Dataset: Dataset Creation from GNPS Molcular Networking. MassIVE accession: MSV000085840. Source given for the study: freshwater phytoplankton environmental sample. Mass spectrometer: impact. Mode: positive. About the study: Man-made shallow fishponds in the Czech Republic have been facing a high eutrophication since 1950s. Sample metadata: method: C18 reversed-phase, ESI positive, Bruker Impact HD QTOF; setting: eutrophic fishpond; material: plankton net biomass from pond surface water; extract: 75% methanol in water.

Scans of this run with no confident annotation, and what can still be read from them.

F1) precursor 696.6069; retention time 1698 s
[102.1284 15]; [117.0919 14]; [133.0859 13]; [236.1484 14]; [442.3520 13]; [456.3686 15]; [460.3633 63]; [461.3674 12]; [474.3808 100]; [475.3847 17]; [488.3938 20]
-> Best ion formula, uncertain: C38H82NO9+. This scan alone may not settle the call.

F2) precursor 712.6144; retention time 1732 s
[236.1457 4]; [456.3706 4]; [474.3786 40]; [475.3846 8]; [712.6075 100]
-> Ion C42H82NO7+, likely [M+H]+ of C42H81NO7; structure open. Likely class: Glycerolipids.
Assigned peaks: 712.6075: precursor; 474.3786: C26H52NO6+; 456.3706: C26H50NO5+

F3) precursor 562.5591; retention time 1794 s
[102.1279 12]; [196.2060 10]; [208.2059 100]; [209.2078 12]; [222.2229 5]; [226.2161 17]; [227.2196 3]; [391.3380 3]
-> Tentatively the lipid Cer 37:1;O2 (C37H73NO3, [M+H-H2O]+).
Assigned peaks: 226.2161: C14H28NO+; 222.2229: C15H28N+; 208.2059: C14H26N+; 196.2060: C13H26N+; 102.1279: C6H16N+

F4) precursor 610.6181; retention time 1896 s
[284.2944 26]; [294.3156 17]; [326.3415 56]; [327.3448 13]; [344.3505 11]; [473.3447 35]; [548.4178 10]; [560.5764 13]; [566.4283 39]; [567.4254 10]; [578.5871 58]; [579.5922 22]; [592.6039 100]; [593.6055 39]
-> Probably Cer 39:0;O2, C39H79NO3, as [M+H]+.
Assigned peaks: 592.6039: C39H78NO2+ (loss of H2O); 578.5871: C38H76NO2+ (loss of CH4O); 560.5764: C38H74NO+ (loss of CH6O2); 344.3505: C21H46NO2+; 326.3415: C21H44NO+; 294.3156: C20H40N+; 284.2944: C18H38NO+

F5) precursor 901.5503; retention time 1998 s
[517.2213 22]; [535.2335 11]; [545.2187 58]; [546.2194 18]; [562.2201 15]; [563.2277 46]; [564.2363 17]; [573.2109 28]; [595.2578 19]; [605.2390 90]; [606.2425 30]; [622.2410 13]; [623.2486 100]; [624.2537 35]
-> Ion C55H73N4O7+, likely [M+H]+ of C55H72N4O7; structure open. Likely class: Tetrapyrroles and derivatives.
Structure candidates for C55H72N4O7 [M+H]+, most likely first: C=Cc1c(C)c2cc3nc(c4c5[nH]c(cc6nc(cc1[nH]2)C(C=O)=C6CC)c(C)c5C(=O)C4(O)C(=O)OC)C(CCC(=O)OCC=C(C)CCCC(C)CCCC(C)CCCC(C)C)C3C 0.30; none of these 0.70
Assigned peaks: 623.2486: C35H35N4O7+; 605.2390: C35H33N4O6+; 595.2578: C34H35N4O6+; 573.2109: C34H29N4O5+; 564.2363: C35H34NO6+; 563.2277: C33H31N4O5+; 562.2201: C35H32NO6+; 545.2187: C33H29N4O4+; 535.2335: C32H31N4O4+
